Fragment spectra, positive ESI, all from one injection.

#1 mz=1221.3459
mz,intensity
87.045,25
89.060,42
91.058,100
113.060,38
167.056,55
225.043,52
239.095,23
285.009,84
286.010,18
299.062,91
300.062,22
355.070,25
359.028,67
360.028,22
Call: Reads as siloxane background ion. tR 63.2 min.

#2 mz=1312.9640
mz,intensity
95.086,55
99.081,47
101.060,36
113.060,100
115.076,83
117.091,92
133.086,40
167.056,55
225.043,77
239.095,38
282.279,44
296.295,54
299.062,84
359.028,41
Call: Not annotated. tR 63.1 min.

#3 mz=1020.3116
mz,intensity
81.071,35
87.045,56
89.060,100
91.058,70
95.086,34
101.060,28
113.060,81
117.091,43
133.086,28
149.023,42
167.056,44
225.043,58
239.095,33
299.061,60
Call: By mass alone: 89.060 C4H9O2+, 87.045 C4H7O2+, 81.071 C6H9+. Commonly read as 89.060 (polyethylene glycol unit), though other structures fit. tR 63.2 min.

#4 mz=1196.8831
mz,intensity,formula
87.045,81,C4H7O2+
89.060,100,C4H9O2+
91.058,53,
99.081,38,C6H11O+
113.060,94,C6H9O2+
115.076,63,C6H11O2+
117.091,81,C6H13O2+
133.086,37,
167.056,44,C5H11O6+
225.043,66,
296.295,52,C19H38NO+
299.062,56,
413.266,62,
414.269,40,
Call: Ion formula probably C60H126NO21+. This spectrum alone may not be enough to confirm it. tR 63.3 min.

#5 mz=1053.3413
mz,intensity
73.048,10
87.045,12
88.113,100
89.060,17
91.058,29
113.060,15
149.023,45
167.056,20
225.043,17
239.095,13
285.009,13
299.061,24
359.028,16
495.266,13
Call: By mass alone: 89.060 C4H9O2+, 88.113 C5H14N+, 87.045 C4H7O2+. Commonly read as 89.060 (polyethylene glycol unit), though other structures fit. tR 63.1 min.

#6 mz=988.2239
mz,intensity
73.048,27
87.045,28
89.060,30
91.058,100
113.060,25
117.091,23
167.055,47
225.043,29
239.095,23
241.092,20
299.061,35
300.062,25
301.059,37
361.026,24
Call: By mass alone: 89.060 C4H9O2+, 87.045 C4H7O2+. Commonly read as 89.060 (polyethylene glycol unit), though other structures fit. tR 63.2 min.

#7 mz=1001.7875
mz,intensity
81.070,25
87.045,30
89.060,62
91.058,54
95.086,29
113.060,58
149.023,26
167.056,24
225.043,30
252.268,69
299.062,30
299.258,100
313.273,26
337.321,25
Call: By mass alone: 89.060 C4H9O2+, 87.045 C4H7O2+. Commonly read as 89.060 (polyethylene glycol unit), though other structures fit. tR 63.2 min.

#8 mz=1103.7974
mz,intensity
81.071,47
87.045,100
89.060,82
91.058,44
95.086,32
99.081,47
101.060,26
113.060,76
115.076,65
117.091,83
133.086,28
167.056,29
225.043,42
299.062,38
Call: By mass alone: 89.060 C4H9O2+, 87.045 C4H7O2+, 81.071 C6H9+. Commonly read as 89.060 (polyethylene glycol unit), though other structures fit. tR 63.2 min.

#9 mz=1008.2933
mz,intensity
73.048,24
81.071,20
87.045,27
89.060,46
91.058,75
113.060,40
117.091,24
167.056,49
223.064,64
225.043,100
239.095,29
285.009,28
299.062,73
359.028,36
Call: By mass alone: 89.060 C4H9O2+, 87.045 C4H7O2+, 81.071 C6H9+. Commonly read as 89.060 (polyethylene glycol unit), though other structures fit. tR 63.3 min.

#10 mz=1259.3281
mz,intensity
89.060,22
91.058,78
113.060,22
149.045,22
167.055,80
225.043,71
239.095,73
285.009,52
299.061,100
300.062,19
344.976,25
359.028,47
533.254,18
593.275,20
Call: Reads as siloxane background ion. tR 63.2 min.

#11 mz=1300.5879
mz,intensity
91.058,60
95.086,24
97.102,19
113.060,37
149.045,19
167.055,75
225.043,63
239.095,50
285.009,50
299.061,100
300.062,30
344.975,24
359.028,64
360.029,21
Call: By mass alone: 97.102 C7H13+. tR 63.2 min.

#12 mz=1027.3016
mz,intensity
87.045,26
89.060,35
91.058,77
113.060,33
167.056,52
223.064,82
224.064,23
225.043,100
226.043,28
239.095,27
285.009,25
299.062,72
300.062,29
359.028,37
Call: By mass alone: 89.060 C4H9O2+, 87.045 C4H7O2+. Commonly read as 89.060 (polyethylene glycol unit), though other structures fit. tR 63.3 min.

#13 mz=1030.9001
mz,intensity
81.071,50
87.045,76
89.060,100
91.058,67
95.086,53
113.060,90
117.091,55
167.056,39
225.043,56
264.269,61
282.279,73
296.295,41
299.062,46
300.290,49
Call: By mass alone: 89.060 C4H9O2+, 87.045 C4H7O2+, 81.071 C6H9+. Commonly read as 89.060 (polyethylene glycol unit), though other structures fit. tR 63.3 min.

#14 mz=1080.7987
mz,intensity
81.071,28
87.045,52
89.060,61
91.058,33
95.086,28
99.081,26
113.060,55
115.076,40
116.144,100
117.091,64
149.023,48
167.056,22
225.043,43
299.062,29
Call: By mass alone: 116.144 C7H18N+, 89.060 C4H9O2+, 87.045 C4H7O2+, 81.071 C6H9+. Commonly read as 89.060 (polyethylene glycol unit), though other structures fit. tR 63.2 min.

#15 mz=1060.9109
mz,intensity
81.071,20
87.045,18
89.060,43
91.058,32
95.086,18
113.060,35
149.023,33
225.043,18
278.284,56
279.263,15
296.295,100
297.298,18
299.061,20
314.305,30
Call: By mass alone: 89.060 C4H9O2+, 87.045 C4H7O2+, 81.071 C6H9+. Commonly read as 89.060 (polyethylene glycol unit), though other structures fit. tR 63.1 min.

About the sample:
Sample origin: Theonella swinhoei
MS platform: Q Exactive
Strain: yellow chemotype
Project: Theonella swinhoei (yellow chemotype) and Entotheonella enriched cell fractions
